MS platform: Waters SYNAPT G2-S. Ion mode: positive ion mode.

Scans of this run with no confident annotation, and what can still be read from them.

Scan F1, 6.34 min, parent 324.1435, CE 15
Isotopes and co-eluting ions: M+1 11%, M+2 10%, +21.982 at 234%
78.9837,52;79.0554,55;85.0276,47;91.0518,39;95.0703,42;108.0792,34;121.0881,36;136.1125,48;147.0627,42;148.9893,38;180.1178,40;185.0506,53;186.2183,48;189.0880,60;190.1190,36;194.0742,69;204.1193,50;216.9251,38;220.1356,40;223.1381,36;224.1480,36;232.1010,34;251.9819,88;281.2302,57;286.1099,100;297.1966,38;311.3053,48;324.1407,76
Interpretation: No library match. No formula scored well. By mass alone: 136.1125 C9H14N+, 79.0554 C6H7+.

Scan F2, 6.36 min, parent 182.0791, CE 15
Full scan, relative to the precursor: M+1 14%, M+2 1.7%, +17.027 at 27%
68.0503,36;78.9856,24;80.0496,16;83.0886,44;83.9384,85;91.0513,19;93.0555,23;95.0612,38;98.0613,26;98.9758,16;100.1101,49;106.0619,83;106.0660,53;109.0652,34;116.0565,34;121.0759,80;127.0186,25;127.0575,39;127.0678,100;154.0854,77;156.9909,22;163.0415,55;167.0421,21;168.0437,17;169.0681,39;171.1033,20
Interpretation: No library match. No formula scored well. Mass differences fit CO to 154.0854. By mass alone: 98.0613 C5H8NO+, 68.0503 C4H6N+.

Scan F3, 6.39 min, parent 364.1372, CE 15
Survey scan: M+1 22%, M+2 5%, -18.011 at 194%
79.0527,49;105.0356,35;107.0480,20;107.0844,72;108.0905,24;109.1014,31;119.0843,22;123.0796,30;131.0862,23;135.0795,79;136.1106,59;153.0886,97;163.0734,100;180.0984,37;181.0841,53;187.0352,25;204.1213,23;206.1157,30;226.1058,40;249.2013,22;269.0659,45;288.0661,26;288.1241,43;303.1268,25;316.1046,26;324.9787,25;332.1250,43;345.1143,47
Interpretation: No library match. No formula scored well. By mass alone: 109.1014 C8H13+.
